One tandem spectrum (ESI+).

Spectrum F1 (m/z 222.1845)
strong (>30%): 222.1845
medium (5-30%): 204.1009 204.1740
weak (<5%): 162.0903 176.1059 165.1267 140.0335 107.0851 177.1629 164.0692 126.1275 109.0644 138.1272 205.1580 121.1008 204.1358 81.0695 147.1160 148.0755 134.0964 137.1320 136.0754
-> Ion formula probably C14H24NO+. Retention time: 284 s.

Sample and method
Source given for the study: environmental samples
Mass spectrometer: LTQ Orbitrap Elite
Material: sea spray aerosol on filter
Title: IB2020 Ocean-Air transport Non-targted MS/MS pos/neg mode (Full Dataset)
